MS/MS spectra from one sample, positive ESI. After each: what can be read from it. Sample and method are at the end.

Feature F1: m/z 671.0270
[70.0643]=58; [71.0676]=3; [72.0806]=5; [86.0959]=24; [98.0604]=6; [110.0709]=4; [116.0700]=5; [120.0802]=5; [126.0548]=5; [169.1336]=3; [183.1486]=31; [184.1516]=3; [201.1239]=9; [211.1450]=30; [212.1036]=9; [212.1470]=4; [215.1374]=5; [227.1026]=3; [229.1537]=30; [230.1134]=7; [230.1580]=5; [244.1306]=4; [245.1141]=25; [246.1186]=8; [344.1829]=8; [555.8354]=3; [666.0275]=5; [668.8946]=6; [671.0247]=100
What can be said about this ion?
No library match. Formula: undetermined. Fragments with one fitting formula: 116.0700 C5H10NO2+, 98.0604 C5H8NO+, 86.0959 C5H12N+, 72.0806 C4H10N+, 70.0643 C4H8N+. Retention time: 7.5 min.

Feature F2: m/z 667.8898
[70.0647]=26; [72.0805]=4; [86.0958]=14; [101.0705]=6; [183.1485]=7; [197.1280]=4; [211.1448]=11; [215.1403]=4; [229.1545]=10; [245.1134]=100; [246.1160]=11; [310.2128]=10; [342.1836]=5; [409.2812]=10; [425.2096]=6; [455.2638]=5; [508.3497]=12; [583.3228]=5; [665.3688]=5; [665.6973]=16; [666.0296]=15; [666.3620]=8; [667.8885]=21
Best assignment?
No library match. Formula: undetermined. Fragments with one fitting formula: 101.0705 C4H9N2O+, 86.0958 C5H12N+, 70.0647 C4H8N+. Retention time: 7.4 min.

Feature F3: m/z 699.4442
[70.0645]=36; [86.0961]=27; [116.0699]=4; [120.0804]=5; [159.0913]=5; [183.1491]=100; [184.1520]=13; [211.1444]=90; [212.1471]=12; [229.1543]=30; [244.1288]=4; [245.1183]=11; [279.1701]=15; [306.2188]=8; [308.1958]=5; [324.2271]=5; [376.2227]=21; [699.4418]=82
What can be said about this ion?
C37H59N6O7+; most likely C37H58N6O7 as [M+H]+. No structure assigned. Retention time: 7.4 min.
Annotated peaks: 70.0645: C4H8N+; 86.0961: C5H12N+; 116.0699: C5H10NO2+; 159.0913: C10H11N2+; 229.1543: C11H21N2O3+; 244.1288: C10H18N3O4+; 279.1701: C15H23N2O3+; 308.1958: C16H26N3O3+; 324.2271: C17H30N3O3+; 376.2227: C20H30N3O4+; 699.4418: C37H59N6O7+ (precursor)

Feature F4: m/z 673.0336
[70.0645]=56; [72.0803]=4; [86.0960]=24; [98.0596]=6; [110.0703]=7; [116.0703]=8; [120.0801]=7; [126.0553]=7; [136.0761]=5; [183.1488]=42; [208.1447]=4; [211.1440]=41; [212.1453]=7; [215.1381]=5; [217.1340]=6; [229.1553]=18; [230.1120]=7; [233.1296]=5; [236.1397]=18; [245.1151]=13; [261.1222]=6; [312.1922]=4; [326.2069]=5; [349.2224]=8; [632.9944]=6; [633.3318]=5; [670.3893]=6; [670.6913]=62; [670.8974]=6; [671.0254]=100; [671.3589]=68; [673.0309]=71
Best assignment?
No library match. Formula: undetermined. Fragments with one fitting formula: 126.0553 C6H8NO2+, 116.0703 C5H10NO2+, 86.0960 C5H12N+, 70.0645 C4H8N+. Retention time: 7.5 min.

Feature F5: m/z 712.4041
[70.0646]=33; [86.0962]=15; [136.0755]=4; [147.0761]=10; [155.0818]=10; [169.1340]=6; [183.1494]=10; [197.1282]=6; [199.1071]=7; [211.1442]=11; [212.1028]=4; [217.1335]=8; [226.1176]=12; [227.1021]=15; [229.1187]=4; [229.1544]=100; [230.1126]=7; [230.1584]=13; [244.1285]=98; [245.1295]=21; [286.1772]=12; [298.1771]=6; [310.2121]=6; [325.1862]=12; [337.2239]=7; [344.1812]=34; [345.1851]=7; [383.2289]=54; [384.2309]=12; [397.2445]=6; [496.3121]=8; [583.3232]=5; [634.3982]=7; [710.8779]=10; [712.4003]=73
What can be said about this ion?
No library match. Formula: undetermined. Fragments with one fitting formula: 169.1340 C9H17N2O+, 86.0962 C5H12N+, 70.0646 C4H8N+. Retention time: 7.4 min.

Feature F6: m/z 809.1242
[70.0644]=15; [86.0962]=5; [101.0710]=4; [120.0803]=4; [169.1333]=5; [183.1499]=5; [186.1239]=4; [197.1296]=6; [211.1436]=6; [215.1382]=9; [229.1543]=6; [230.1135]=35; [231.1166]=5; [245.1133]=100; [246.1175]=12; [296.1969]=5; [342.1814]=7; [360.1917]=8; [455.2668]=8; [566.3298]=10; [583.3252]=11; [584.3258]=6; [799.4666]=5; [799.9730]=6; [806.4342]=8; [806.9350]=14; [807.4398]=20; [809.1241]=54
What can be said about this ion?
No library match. Formula: undetermined. Fragments with one fitting formula: 86.0962 C5H12N+, 70.0644 C4H8N+. Retention time: 7.5 min.

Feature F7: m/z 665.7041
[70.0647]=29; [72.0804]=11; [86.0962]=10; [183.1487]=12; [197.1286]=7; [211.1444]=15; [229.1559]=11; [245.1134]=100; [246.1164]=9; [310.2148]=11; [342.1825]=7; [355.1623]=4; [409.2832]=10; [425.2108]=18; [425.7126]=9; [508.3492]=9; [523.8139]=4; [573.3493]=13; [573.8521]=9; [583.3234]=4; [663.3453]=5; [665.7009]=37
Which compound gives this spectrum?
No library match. Formula: undetermined. Fragments with one fitting formula: 86.0962 C5H12N+, 72.0804 C4H10N+, 70.0647 C4H8N+. Retention time: 7.4 min.

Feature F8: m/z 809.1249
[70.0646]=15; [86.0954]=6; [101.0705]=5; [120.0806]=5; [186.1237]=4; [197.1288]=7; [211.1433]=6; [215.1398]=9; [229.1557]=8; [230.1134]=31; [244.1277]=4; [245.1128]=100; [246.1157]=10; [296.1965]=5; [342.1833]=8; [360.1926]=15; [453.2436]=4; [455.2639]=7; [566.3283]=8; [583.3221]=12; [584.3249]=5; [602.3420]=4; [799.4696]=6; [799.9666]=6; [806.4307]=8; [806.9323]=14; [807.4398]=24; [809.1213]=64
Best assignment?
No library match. Formula: undetermined. Fragments with one fitting formula: 86.0954 C5H12N+, 70.0646 C4H8N+. Retention time: 7.5 min.

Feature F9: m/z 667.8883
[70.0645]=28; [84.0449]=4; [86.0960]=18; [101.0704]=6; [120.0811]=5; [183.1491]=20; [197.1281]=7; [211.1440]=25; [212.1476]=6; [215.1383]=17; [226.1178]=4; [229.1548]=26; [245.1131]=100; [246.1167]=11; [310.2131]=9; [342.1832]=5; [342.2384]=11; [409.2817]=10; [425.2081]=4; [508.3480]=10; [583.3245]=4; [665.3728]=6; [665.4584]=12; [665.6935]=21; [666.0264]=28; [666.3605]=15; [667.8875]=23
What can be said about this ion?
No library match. Formula: undetermined. Fragments with one fitting formula: 101.0704 C4H9N2O+, 86.0960 C5H12N+, 70.0645 C4H8N+. Retention time: 7.4 min.

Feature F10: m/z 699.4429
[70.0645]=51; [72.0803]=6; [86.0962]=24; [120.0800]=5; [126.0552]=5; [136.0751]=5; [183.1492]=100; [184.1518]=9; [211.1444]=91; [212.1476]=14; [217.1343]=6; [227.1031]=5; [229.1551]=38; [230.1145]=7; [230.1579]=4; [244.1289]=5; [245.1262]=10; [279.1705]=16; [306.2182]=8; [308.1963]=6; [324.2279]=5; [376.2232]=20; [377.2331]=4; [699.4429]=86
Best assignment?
C37H59N6O7+; most likely C37H58N6O7 as [M+H]+. No structure assigned. Retention time: 7.4 min.
Annotated peaks: 70.0645: C4H8N+; 72.0803: C4H10N+; 86.0962: C5H12N+; 126.0552: C6H8NO2+; 136.0751: C8H10NO+; 217.1343: C13H17N2O+; 229.1551: C11H21N2O3+; 244.1289: C10H18N3O4+; 279.1705: C15H23N2O3+; 306.2182: C17H28N3O2+; 308.1963: C16H26N3O3+; 324.2279: C17H30N3O3+; 376.2232: C20H30N3O4+; 699.4429: C37H59N6O7+ (precursor)

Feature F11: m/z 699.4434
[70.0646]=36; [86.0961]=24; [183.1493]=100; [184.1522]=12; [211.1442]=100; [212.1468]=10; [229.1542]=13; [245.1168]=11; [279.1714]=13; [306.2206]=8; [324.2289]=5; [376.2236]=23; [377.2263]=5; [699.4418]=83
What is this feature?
C37H59N6O7+; most likely C37H58N6O7 as [M+H]+. No structure assigned. Retention time: 7.6 min.
Annotated peaks: 70.0646: C4H8N+; 86.0961: C5H12N+; 229.1542: C11H21N2O3+; 245.1168: C15H17O3+; 279.1714: C15H23N2O3+; 306.2206: C22H28N+; 324.2289: C17H30N3O3+; 376.2236: C20H30N3O4+; 699.4418: C37H59N6O7+ (precursor)

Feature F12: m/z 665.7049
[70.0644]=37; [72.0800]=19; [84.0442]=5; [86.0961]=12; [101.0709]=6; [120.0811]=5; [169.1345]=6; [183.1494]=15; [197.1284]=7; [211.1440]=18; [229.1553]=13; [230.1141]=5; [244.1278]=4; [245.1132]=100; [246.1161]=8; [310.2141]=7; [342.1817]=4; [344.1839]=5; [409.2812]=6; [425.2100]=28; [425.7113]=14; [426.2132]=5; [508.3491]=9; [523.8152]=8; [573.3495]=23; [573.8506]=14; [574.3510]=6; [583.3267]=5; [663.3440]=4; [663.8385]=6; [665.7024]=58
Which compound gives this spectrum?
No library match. Formula: undetermined. Fragments with one fitting formula: 101.0709 C4H9N2O+, 86.0961 C5H12N+, 84.0442 C4H6NO+, 72.0800 C4H10N+, 70.0644 C4H8N+. Retention time: 7.5 min.

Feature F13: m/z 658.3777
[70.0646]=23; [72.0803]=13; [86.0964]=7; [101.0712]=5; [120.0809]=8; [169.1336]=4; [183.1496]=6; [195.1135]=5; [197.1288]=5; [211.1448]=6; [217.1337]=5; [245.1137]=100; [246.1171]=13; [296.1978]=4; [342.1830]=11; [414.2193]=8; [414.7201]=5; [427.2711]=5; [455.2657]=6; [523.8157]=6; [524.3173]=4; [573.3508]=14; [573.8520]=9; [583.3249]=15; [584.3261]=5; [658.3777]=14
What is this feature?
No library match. Formula: undetermined. Fragments with one fitting formula: 101.0712 C4H9N2O+, 86.0964 C5H12N+, 72.0803 C4H10N+, 70.0646 C4H8N+. Retention time: 7.4 min.

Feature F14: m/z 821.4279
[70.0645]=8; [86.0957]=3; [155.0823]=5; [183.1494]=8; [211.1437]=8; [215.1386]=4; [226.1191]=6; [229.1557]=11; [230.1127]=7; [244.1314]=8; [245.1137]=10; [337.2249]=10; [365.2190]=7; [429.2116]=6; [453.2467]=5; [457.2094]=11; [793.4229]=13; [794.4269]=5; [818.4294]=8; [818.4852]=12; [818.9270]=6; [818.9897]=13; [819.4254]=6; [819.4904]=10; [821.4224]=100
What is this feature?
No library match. Formula: undetermined. Fragments with one fitting formula: 86.0957 C5H12N+, 70.0645 C4H8N+. Retention time: 7.5 min.

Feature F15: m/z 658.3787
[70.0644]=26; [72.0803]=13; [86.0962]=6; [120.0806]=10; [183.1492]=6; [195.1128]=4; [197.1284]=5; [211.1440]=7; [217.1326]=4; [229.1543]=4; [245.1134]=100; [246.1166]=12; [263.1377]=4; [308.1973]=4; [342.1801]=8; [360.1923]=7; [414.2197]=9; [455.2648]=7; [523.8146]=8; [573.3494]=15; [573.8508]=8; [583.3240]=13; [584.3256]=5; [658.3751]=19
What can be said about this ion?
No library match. Formula: undetermined. Fragments with one fitting formula: 86.0962 C5H12N+, 72.0803 C4H10N+, 70.0644 C4H8N+. Retention time: 7.4 min.

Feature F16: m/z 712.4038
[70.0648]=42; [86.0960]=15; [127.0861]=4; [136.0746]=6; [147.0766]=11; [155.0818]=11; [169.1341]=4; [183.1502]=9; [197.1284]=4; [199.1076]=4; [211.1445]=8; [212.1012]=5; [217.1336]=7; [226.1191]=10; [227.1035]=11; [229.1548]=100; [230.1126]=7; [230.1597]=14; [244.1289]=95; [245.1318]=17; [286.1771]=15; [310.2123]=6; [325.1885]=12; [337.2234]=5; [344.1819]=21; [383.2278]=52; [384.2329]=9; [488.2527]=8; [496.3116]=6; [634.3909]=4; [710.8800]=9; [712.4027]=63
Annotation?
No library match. Formula: undetermined. Fragments with one fitting formula: 86.0960 C5H12N+, 70.0648 C4H8N+. Retention time: 7.4 min.

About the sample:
Sample origin: Burkholderia
MS platform: impact
Preparation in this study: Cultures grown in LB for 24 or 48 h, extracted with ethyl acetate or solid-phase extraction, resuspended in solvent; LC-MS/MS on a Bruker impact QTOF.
Run details: extract: solid-phase extraction; strain: Burkholderia multivorans ATCC 17616; time: 24 h; medium: LB
Title: Burkholderia trimethoprim LB
Repository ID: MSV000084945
